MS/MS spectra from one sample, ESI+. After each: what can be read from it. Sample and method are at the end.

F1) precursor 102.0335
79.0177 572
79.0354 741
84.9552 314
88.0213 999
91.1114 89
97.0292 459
No confident match or formula. RT 1.0 min.

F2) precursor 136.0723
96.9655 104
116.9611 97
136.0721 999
Best ion formula, uncertain: C6H11NNaO+. This ion alone may not settle the call. RT 1.7 min.

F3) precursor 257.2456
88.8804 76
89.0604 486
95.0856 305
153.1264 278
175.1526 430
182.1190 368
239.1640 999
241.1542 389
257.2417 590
Unknown. RT 1.9 min.

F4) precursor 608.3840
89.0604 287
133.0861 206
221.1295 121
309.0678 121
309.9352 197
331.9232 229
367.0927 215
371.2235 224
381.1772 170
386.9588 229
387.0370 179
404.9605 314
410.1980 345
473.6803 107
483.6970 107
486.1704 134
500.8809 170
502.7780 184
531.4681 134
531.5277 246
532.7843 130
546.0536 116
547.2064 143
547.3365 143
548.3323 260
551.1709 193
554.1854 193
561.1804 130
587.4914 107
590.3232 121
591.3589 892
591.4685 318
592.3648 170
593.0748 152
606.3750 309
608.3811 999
Composition C26H58NO14+; not identified further. A better scan would help confirm this. RT 3.0 min.

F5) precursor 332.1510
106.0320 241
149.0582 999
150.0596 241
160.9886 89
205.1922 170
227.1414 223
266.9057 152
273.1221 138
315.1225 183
Best ion formula, uncertain: C18H22NO5+. A better scan would help confirm this. Some main peaks are unassigned, so the spectrum may be mixed. RT 3.3 min.

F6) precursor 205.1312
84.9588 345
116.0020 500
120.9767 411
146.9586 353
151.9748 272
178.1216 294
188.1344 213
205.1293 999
Composition C10H18N2NaO+; not identified further. This ion alone may not settle the call. RT 3.8 min.

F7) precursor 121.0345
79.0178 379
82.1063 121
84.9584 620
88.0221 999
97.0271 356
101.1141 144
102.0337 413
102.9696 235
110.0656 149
Not annotated. RT 4.6 min.

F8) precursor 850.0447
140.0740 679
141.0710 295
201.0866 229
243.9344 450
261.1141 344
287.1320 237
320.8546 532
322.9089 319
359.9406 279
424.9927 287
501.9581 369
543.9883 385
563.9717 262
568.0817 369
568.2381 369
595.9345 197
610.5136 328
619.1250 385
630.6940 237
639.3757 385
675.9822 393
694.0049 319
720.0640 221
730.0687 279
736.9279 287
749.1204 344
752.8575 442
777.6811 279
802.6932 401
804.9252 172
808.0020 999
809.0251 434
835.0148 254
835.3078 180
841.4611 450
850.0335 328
Mass differences fit C3H6 to 808.0020. RT 5.5 min.

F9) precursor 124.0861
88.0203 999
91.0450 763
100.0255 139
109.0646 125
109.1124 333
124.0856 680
Best ion formula, uncertain: C6H10N3+. A better scan would help confirm this. Some main peaks are unassigned, so the spectrum may be mixed. RT 5.8 min.

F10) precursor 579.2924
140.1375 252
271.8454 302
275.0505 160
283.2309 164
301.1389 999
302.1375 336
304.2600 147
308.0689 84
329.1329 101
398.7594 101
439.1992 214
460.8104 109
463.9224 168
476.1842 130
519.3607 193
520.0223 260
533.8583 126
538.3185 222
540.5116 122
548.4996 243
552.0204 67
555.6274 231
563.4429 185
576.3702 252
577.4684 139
Composition C32H44NaO8+; not identified further. This ion alone may not settle the call. Some main peaks are unassigned, so the spectrum may be mixed. RT 6.5 min.

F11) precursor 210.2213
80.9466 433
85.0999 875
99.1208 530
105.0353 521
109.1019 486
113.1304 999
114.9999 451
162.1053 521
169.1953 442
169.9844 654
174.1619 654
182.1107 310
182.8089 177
Best ion formula, uncertain: C14H28N+. Some main peaks are unassigned, so the spectrum may be mixed. RT 6.7 min.

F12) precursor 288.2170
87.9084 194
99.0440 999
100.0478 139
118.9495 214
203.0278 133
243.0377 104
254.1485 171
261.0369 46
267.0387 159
Best ion formula, uncertain: C15H30NO4+. RT 6.7 min.

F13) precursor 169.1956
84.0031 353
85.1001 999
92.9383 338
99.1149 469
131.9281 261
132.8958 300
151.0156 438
Best ion formula, uncertain: C12H25+. Some main peaks are unassigned, so the spectrum may be mixed. RT 6.8 min.

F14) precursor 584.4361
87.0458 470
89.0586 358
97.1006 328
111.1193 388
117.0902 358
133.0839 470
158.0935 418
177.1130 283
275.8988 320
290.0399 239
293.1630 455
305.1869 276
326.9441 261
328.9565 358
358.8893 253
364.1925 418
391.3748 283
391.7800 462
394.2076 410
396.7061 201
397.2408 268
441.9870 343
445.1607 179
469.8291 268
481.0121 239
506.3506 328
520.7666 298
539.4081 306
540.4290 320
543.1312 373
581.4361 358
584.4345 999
Best ion formula, uncertain: C29H62NO10+. Some main peaks are unassigned, so the spectrum may be mixed. RT 7.4 min.

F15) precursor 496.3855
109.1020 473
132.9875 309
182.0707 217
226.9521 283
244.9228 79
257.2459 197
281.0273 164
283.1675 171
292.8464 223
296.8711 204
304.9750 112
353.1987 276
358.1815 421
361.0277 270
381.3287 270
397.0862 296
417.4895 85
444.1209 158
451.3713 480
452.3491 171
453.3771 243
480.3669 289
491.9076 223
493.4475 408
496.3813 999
Mass differences fit HNCO to 453.3771. RT 7.4 min.

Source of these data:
Organism listed for the study: Homo sapiens
Acquired on: maXis
Preparation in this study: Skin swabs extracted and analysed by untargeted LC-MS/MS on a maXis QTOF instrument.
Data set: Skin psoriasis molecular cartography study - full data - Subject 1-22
Keywords: Skin, Psoriasis
Accession: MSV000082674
